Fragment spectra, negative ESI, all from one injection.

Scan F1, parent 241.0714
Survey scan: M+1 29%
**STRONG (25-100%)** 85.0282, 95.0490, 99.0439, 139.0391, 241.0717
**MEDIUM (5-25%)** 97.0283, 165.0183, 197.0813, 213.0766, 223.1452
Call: Best ion formula, uncertain: C11H13O6-. Elutes at 141 s. CE 35.

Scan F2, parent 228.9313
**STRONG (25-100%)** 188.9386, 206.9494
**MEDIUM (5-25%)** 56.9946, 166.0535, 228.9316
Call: Reads as inorganic or metal-containing ion. Estimated probability 0.80. Elutes at 171 s. CE 35.

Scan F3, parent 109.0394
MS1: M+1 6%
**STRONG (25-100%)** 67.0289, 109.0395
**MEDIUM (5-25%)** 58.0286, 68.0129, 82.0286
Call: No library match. No confident formula. Mass differences fit HCN to 82.0286, C2H2O to 67.0289. Elutes at 151 s. CE 35.

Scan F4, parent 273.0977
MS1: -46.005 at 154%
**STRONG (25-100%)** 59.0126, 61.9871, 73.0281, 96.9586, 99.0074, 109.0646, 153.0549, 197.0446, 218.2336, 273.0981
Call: Best ion formula, uncertain: C12H17O7-. Elutes at 138 s. CE 35.

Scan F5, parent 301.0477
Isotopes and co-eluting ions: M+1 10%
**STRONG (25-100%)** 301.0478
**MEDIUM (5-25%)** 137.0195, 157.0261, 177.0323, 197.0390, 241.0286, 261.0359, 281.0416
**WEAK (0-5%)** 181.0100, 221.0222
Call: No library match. No confident formula. Mass differences fit HF to 281.0416, C2H4O2 to 241.0286. Elutes at 80 s. CE 35.

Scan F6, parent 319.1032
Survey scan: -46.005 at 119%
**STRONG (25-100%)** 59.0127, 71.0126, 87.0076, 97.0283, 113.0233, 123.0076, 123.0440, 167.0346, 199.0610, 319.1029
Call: Best ion formula, uncertain: C13H19O9-. Elutes at 129 s. CE 35.

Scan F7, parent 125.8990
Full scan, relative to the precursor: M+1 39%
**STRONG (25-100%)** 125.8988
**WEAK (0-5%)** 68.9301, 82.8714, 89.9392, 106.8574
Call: Reads as inorganic or metal-containing ion. Estimated probability 0.65. Elutes at 37 s. CE 35.

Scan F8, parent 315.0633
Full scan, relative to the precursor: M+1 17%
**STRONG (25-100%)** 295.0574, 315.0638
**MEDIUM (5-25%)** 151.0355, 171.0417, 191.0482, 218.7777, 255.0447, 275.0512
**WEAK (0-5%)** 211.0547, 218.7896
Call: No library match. No confident formula. Mass differences fit HF to 295.0574. Elutes at 83 s. CE 35.

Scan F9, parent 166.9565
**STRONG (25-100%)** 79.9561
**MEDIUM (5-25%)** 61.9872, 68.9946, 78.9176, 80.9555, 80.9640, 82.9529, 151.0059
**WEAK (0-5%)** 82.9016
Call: Reads as inorganic or metal-containing ion. Estimated probability 0.80. Elutes at 445 s. CE 35.

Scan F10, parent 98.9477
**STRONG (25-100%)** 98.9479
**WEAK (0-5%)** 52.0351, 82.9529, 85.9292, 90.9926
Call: Reads as inorganic or metal-containing ion. Estimated probability 0.65. Elutes at 382 s. CE 35.

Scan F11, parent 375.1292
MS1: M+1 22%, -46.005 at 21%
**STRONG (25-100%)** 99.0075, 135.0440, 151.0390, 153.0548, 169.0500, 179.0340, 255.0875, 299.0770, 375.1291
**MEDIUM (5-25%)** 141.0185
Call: Ion formula C16H23O10-; adduct and structure open. Elutes at 133 s. CE 35.

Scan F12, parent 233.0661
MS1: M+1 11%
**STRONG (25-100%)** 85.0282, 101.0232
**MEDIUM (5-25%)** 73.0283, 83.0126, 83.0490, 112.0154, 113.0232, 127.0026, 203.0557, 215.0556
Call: Best ion formula, uncertain: C9H13O7-. Elutes at 219 s. CE 35.

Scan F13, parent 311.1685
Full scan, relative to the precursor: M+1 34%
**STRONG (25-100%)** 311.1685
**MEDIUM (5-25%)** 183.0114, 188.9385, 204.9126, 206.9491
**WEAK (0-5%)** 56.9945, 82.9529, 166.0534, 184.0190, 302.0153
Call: Ion C17H27O3S-, likely [M-H]- of C17H28O3S; structure open. Elutes at 98 s. CE 35.

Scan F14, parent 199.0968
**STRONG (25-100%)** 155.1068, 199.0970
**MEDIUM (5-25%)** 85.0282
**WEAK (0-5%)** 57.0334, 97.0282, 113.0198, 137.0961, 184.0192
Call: Best ion formula, uncertain: C10H15O4-. The spectrum may be mixed. Elutes at 100 s. CE 35.

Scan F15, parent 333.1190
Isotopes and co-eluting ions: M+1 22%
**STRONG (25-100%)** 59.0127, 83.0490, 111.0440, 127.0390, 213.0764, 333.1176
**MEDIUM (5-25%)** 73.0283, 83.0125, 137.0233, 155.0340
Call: Ion C14H21O9-, likely [M-H]- of C14H22O9; structure open. Elutes at 117 s. CE 35.

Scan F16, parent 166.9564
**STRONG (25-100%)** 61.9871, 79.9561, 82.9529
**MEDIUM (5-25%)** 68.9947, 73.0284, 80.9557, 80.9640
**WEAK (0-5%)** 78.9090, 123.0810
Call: Reads as inorganic or metal-containing ion. Estimated probability 0.80. Elutes at 234 s. CE 35.

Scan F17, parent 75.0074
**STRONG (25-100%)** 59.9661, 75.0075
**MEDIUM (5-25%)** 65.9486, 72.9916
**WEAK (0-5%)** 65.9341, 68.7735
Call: Reads as inorganic or metal-containing ion. Estimated probability 0.65. Elutes at 123 s. CE 35.

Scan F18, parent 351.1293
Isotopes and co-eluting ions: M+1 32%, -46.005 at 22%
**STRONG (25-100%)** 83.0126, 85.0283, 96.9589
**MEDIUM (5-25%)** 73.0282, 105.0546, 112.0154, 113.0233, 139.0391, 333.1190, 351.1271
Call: Best ion formula, uncertain: C14H23O10-. Elutes at 143 s. CE 35.

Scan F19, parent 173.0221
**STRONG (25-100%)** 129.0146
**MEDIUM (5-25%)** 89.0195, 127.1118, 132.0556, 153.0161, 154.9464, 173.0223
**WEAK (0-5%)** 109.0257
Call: Best ion formula, uncertain: C8H6NaO3-. Another ion of the same compound would help confirm this. Some main peaks are unassigned, so the spectrum may be mixed. The spectrum may be mixed. Elutes at 105 s. CE 35.

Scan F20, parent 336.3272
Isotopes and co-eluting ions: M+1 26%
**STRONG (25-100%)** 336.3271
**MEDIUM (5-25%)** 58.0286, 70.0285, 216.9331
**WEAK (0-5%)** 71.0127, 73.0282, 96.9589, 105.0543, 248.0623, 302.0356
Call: Best ion formula, uncertain: C22H42NO-. A better scan would help confirm this. Elutes at 145 s. CE 35.

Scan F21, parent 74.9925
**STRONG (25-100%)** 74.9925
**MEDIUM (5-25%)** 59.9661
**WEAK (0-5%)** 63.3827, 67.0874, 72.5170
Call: Reads as inorganic or metal-containing ion. A better scan would help confirm this. Estimated probability 0.78. The spectrum may be mixed. Elutes at 342 s. CE 35.

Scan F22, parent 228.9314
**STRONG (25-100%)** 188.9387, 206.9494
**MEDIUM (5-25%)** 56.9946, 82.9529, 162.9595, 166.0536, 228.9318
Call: Reads as inorganic or metal-containing ion. Estimated probability 0.80. Elutes at 287 s. CE 35.

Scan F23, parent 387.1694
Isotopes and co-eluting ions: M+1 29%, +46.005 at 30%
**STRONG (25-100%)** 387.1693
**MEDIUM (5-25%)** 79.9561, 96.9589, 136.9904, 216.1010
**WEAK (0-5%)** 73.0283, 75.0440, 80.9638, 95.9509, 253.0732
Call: Ion C15H31O9S-, likely [M-H]- of C15H32O9S; structure open. Elutes at 97 s. CE 35.

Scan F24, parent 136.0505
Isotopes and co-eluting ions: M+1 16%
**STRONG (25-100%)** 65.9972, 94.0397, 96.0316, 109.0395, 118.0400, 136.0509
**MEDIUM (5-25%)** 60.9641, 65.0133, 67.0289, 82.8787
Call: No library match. No confident formula. Mass differences fit H2O to 118.0400, HCN to 109.0395, C2H2O to 94.0397. Elutes at 389 s. CE 35.

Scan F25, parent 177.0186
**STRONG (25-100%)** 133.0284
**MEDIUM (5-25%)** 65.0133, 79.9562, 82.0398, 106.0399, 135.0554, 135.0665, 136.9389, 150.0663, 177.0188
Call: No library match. No confident formula. Mass differences fit CO2 to 133.0284. Elutes at 146 s. CE 35.

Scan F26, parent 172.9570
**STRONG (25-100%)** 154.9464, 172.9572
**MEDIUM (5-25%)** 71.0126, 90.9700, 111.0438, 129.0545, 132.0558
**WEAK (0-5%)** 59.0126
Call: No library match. Candidate ion formulas, none certain: C7H3Cl2O- (22% of fragment height). Mass differences fit H2O to 154.9464. Elutes at 177 s. CE 35.

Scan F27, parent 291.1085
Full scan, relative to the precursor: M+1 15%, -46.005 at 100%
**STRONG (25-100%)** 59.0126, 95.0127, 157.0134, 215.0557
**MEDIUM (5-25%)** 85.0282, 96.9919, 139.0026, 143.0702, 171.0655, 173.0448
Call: Best ion formula, uncertain: C12H19O8-. Elutes at 141 s. CE 35.

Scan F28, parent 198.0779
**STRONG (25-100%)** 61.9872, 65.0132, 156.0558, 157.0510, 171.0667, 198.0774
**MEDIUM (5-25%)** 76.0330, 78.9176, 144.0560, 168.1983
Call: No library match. No confident formula. Mass differences fit HCN to 171.0667. Fragments with one fitting formula: 171.0667 C8H11O4-, 157.0510 C7H9O4-. Elutes at 351 s. CE 35.

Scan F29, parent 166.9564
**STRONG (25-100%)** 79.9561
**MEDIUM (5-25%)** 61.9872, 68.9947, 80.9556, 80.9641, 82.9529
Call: Reads as inorganic or metal-containing ion. Estimated probability 0.80. Elutes at 373 s. CE 35.

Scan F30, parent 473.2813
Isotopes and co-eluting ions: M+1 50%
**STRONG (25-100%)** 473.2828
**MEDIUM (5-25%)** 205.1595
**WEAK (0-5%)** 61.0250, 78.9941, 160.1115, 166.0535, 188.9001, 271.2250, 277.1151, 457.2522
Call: Best ion formula, uncertain: C28H42O4P-. A better scan would help confirm this. Elutes at 434 s. CE 35.

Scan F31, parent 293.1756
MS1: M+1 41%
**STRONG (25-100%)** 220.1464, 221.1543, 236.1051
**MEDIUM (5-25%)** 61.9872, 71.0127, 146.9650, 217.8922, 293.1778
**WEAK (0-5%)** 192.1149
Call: Ion formula C17H25O4-; adduct and structure open. A better scan would help confirm this. Elutes at 371 s. CE 35.

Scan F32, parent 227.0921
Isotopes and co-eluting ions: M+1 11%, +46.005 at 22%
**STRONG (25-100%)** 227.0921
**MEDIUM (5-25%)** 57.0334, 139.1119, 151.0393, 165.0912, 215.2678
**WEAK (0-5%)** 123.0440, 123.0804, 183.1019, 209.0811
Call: Best ion formula, uncertain: C11H15O5-. Elutes at 121 s. CE 35.

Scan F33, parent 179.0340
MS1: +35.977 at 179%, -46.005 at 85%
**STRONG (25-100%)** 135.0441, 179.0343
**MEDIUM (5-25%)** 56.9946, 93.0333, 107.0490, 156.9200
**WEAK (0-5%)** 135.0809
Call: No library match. No confident formula. Mass differences fit CO2 to 135.0441, C3H2O3 to 93.0333. Elutes at 113 s. CE 35.

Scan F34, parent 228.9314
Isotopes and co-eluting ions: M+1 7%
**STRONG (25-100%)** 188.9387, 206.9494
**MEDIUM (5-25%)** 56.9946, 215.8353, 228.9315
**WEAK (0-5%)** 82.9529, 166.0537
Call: Reads as inorganic or metal-containing ion. Estimated probability 0.80. Elutes at 91 s. CE 35.

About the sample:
Acquired on: Q Exactive
Study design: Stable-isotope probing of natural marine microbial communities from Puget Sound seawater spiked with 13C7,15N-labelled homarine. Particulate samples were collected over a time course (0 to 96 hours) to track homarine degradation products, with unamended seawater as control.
Method: HILIC negative mode DDA
Run type: blank
Study: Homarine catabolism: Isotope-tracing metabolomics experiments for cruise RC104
